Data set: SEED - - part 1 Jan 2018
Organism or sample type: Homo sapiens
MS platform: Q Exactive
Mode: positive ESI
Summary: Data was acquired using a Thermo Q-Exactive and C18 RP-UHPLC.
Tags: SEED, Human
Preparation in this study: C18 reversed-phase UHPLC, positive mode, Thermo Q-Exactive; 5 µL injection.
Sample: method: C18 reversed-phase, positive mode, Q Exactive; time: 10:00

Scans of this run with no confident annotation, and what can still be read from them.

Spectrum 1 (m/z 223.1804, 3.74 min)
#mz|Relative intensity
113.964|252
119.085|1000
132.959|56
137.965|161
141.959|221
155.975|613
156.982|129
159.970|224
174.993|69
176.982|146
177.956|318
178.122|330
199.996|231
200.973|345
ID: Tentative composition C13H23N2O+. Some main peaks are unassigned, so the spectrum may be mixed.

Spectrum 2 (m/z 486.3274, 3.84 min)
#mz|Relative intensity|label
73.029|94|C3H5O2+
87.044|478|C4H7O2+
89.060|1000|C4H9O2+
97.101|63|C7H13+
125.096|151|C8H13O+
131.070|68|C6H11O3+
133.086|644|C6H13O3+
169.122|333|C10H17O2+
177.112|119|C8H17O4+
214.233|66|
241.210|62|
451.291|102|C22H43O9+
ID: Tentative composition C22H48NO10+.

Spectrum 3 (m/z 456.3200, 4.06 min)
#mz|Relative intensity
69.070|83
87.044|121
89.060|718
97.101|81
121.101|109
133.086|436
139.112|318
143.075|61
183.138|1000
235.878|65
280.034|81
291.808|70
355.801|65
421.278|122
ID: Fragments with one fitting formula: 139.112 C9H15O+, 133.086 C6H13O3+, 121.101 C9H13+, 97.101 C7H13+, 89.060 C4H9O2+, 87.044 C4H7O2+, 69.070 C5H9+. Possible markers: 133.086 (polyethylene glycol unit), 89.060 (polyethylene glycol unit).

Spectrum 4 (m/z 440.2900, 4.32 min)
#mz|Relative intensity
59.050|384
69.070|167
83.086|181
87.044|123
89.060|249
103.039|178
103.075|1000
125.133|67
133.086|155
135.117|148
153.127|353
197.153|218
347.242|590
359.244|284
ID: Fragments with one fitting formula: 153.127 C10H17O+, 135.117 C10H15+, 125.133 C9H17+, 103.075 C5H11O2+, 103.039 C4H7O3+, 89.060 C4H9O2+, 87.044 C4H7O2+, 83.086 C6H11+, 69.070 C5H9+, 59.050 C3H7O+. Possible markers: 89.060 (polyethylene glycol unit).

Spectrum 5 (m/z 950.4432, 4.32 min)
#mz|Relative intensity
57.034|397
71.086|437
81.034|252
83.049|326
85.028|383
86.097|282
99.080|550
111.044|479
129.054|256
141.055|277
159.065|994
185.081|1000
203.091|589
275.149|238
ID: Fragments with one fitting formula: 141.055 C7H9O3+, 99.080 C6H11O+, 86.097 C5H12N+, 85.028 C4H5O2+, 83.049 C5H7O+, 81.034 C5H5O+, 71.086 C5H11+, 57.034 C3H5O+. Possible markers: 86.097 (leucine or isoleucine immonium).

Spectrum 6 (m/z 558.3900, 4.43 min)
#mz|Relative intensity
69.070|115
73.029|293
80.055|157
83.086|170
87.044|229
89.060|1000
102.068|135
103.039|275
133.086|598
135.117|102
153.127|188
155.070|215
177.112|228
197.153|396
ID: Fragments with one fitting formula: 153.127 C10H17O+, 135.117 C10H15+, 133.086 C6H13O3+, 103.039 C4H7O3+, 89.060 C4H9O2+, 87.044 C4H7O2+, 83.086 C6H11+, 73.029 C3H5O2+, 69.070 C5H9+. Possible markers: 133.086 (polyethylene glycol unit), 89.060 (polyethylene glycol unit). Formula candidates: C30H57NO6P+ 0.36.

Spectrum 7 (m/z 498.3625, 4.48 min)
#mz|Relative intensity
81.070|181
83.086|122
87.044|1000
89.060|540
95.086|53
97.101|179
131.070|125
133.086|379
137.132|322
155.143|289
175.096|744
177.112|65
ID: Formula candidates: C24H52NO9+ 0.59. The first would be C24H48O9 as [M+NH4]+. If C24H52NO9+: assigned ions: 177.112 C8H17O4+, 175.096 C8H15O4+, 155.143 C10H19O+, 137.132 C10H17+, 133.086 C6H13O3+, 131.070 C6H11O3+, 97.101 C7H13+, 95.086 C7H11+, 89.060 C4H9O2+, 87.044 C4H7O2+, 83.086 C6H11+, 81.070 C6H9+.

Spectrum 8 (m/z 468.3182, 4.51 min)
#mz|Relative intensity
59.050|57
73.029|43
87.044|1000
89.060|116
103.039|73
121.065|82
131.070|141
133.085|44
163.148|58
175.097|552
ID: Fragments with one fitting formula: 163.148 C12H19+, 131.070 C6H11O3+, 121.065 C8H9O+, 103.039 C4H7O3+, 89.060 C4H9O2+, 87.044 C4H7O2+, 59.050 C3H7O+.
